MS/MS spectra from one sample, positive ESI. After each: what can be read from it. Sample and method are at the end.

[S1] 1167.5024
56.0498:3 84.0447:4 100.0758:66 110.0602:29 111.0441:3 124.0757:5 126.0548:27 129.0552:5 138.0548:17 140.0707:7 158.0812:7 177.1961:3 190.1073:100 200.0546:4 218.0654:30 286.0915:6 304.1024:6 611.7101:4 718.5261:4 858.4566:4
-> Fragments with one fitting formula: 158.0812 C7H12NO3+, 140.0707 C7H10NO2+, 138.0548 C7H8NO2+, 126.0548 C6H8NO2+, 124.0757 C7H10NO+, 110.0602 C6H8NO+, 100.0758 C5H10NO+. No formula scored well. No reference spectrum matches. Elutes at 2.5 min.

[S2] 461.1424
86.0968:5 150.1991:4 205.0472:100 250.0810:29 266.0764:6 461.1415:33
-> Fragments with one fitting formula: 86.0968 C5H12N+. Ranked ion formulas (unconfirmed): C17H26N4O9P+ (score 0.10, explains 91%). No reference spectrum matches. Elutes at 2.6 min.

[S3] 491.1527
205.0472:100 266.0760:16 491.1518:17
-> C22H28NaO11+; most likely C22H28O11 as [M+Na]+. No structure assigned. A better scan would help confirm this. Elutes at 2.6 min.
Ranked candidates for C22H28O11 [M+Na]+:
- COc1cc(C(=O)C(CO)Oc2c(OC)cc(C(O)C(O)CO)cc2OC)cc(OC)c1O (in silico) 16%
- not listed 84%
Peak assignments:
- 205.0472: C9H10NaO4+
- 266.0760: C11H15NaO6+•
- 491.1518: C22H28NaO11+ precursor

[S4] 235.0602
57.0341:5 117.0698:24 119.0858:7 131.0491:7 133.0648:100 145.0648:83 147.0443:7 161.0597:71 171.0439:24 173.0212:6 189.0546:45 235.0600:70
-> C12H11O5+; most likely C12H10O5 as [M+H]+. No structure assigned. Elutes at 2.7 min.
Peak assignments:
- 57.0341: C3H5O+
- 117.0698: C9H9+
- 119.0858: C9H11+
- 131.0491: C9H7O+
- 133.0648: C9H9O+
- 145.0648: C10H9O+
- 147.0443: C9H7O2+
- 161.0597: C10H9O2+
- 171.0439: C11H7O2+
- 189.0546: C11H9O3+
- 235.0600: C12H11O5+ precursor

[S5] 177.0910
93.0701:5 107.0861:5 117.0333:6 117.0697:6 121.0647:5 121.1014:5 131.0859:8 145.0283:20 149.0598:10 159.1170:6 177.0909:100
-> The ion is C11H13O2+. Elutes at 3.1 min.
Ranked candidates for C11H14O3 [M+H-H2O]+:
- Methoxyeugenol, C=CCc1cc(OC)c(O)c(OC)c1 11%
- not listed 89%
Peak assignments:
- 93.0701: C7H9+
- 107.0861: C8H11+
- 117.0333: C8H5O+
- 117.0697: C9H9+
- 121.0647: C8H9O+
- 121.1014: C9H13+
- 131.0859: C10H11+
- 149.0598: C9H9O2+
- 177.0909: C11H13O2+ precursor

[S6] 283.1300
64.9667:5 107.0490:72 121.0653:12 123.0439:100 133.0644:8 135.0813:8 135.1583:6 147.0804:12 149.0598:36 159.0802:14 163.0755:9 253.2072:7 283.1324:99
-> C18H19O3+; most likely C18H18O3 as [M+H]+. No structure assigned. Elutes at 3.1 min.
Ranked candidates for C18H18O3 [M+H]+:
- Oc1ccc(C2Oc3ccc(O)cc3C3CCCC32)cc1 16%
- not listed 84%
Peak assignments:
- 107.0490: C7H7O+
- 121.0653: C8H9O+
- 123.0439: C7H7O2+
- 133.0644: C9H9O+
- 135.0813: C9H11O+
- 147.0804: C10H11O+
- 149.0598: C9H9O2+
- 159.0802: C11H11O+
- 163.0755: C10H11O2+
- 283.1324: C18H19O3+ precursor

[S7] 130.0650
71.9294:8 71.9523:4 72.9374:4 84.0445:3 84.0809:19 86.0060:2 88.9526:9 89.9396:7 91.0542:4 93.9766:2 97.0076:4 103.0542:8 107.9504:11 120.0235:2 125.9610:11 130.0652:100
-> Tentative composition C9H8N+. May be an in-source fragment. Elutes at 3.2 min.

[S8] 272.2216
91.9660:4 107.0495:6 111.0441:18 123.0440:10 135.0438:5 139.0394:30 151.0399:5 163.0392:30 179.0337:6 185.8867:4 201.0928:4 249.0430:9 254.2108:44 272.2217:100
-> Tentative composition C15H30NO3+. Elutes at 3.3 min.

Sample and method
Sample origin: Mus musculus
MS platform: Q Exactive
Preparation in this study: Fecal pellets extracted in 50% methanol with bead homogenization, dried and resuspended in 50% methanol with sulfadimethoxine. Injected 5 uL on a C18 Kinetex column, water/acetonitrile with formic acid, Q Exactive positive mode DDA.
Treatment: vehicle (borate-buffered saline)
Method: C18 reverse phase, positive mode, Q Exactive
Latitude and longitude as deposited: 40.10 N, 107.25 W
Setting: chronic disruption of rhythms
Material: feces
Strain: C57BL/6N
Social defeat: SD
Time: day 48
Data set: ONR Primary - Stool
